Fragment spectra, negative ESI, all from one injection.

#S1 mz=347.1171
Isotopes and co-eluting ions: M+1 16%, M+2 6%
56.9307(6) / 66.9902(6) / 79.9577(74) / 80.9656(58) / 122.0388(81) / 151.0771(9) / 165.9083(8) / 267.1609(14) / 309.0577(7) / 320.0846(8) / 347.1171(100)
Neutral losses: SO3 to 267.1609. No confident formula. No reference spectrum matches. Observed at 174 s. Energy setting: 53.

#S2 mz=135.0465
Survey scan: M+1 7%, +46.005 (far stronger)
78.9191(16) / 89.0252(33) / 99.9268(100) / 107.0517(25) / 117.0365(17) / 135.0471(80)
Neutral losses: H2O to 117.0365, CO to 107.0517. No confident formula. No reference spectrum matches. Observed at 145 s. Energy setting: 53.

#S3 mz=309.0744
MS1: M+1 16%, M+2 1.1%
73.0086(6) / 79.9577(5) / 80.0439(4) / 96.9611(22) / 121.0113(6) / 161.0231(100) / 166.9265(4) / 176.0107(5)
Tentative formulas, best first: C16H12F3O3- (53% of fragment height). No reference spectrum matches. Observed at 56 s. Energy setting: 53.

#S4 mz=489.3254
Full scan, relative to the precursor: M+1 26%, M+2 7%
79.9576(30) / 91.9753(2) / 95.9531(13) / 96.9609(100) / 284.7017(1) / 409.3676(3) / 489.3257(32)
Tentative formulas, best first: C26H49O6S- (88% of fragment height). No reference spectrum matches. Observed at 51 s. Energy setting: 53.

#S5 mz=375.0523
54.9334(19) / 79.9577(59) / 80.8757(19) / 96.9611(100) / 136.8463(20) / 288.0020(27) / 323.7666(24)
Reads as inorganic or metal-containing ion. Confidence 0.65. The spectrum may be mixed. Observed at 58 s. Energy setting: 53.

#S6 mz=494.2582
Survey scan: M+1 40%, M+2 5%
54.9195(4) / 60.9480(3) / 79.9577(100) / 80.9655(14) (HO3S-) / 89.0436(3) / 91.9720(5) / 91.9771(6) / 106.9822(8) (C2H3O3S-) / 124.0087(10) (C2H6NO3S-) / 395.8615(4) / 494.2593(89) (precursor)
Ion C26H40NO6S-, likely [M-H]- of C26H41NO6S; structure open. Likely class: Steroids and steroid derivatives. Confidence 0.86. Observed at 174 s. Energy setting: 53.
Ranked candidates for C26H41NO6S [M-H]-: CC(=CCC(=O)NCCS(=O)(=O)O)C1CCC2C3C(O)CC4CC(=O)CCC4(C)C3CCC12C, p=0.06; CC(CCC(=O)NCCS(=O)(=O)O)C1CCC2C3C=CC4CC(=O)CCC4(C)C3CC(O)C12C (in silico), p=0.04; not listed, p=0.90

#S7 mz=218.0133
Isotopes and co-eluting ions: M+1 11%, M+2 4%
53.0460(7) / 79.9576(100) / 95.9993(6) / 122.0260(91) (C6H4NO2-) / 123.0338(15) (C6H5NO2-•) / 138.0575(18) (C7H8NO2-) / 182.8528(7) / 218.0141(24) (precursor)
Ion C7H8NO5S-, likely [M-H]- of C7H9NO5S; structure open. Confidence 0.73. Observed at 158 s. Energy setting: 53.

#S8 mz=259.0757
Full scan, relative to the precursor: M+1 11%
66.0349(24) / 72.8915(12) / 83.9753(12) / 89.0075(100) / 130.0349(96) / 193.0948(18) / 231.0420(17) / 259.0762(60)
Neutral losses: C5H7NO3 to 130.0349. No confident formula. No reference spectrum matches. Observed at 115 s. Energy setting: 53.

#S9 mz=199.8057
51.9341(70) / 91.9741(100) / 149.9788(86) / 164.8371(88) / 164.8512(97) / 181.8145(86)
Reads as inorganic or metal-containing ion. Confidence 0.65. Observed at 48 s. Energy setting: 53.

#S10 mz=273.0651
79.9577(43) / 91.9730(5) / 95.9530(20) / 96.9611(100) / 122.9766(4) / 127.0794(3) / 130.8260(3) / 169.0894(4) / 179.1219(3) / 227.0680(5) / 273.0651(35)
Reads as calcium adduct ion (CaC10H17O6-). Confidence 0.52. The spectrum may be mixed. Observed at 158 s. Energy setting: 53.

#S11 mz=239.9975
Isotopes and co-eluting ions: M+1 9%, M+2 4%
89.0403(1) / 104.0518(2) / 131.0389(7) / 132.0468(4) / 133.0309(1) / 142.0309(1) / 159.0337(6) / 160.0416(100) (C9H6NO2-) / 239.9978(10) (precursor)
Ion formula probably C9H6NO5S-. Confidence 0.81. Observed at 99 s. Energy setting: 53.

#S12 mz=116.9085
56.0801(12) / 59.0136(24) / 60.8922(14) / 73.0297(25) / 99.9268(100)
No confident formula. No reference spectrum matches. The spectrum may be mixed. Observed at 72 s. Energy setting: 53.

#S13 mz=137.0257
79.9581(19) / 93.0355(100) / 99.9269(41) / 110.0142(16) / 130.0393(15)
Neutral losses: CO2 to 93.0355. No confident formula. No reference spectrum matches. The spectrum may be mixed. Observed at 65 s. Energy setting: 53.

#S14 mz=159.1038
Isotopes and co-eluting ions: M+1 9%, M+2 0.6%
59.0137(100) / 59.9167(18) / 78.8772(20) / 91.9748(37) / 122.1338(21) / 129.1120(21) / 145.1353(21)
No confident formula. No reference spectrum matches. Observed at 79 s. Energy setting: 53.

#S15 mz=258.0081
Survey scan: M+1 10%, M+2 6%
51.9839(7) / 56.0045(8) / 69.0678(8) / 69.8994(8) / 91.0196(9) / 91.9741(8) / 107.0389(15) (C6H5NO-•) / 108.0468(48) (C6H6NO-) / 132.0474(12) / 134.0628(17) / 150.0571(52) (C8H8NO2-) / 160.0422(10) / 178.0523(100) (C9H8NO3-) / 258.0083(67) (precursor)
Ion formula probably C9H8NO6S-. Confidence 0.51. Observed at 178 s. Energy setting: 53.

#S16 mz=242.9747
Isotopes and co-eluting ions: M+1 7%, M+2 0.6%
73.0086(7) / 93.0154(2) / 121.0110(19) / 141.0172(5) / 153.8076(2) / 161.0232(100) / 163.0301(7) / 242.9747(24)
Ion formula probably C7H4F3O4S-. The selected precursor is its M+2 isotope peak. Confidence 0.57. Observed at 79 s. Energy setting: 53.

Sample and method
Sample origin: Rattus norvegicus
MS platform: Thermo Q Exactive Orbitrap
Dose: 15 mg/kg/day
Time: 3 weeks treatment
Treatment: fluoxetine
Health: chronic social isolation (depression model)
Material: serum
Run details: group: Chronic social isolation
Data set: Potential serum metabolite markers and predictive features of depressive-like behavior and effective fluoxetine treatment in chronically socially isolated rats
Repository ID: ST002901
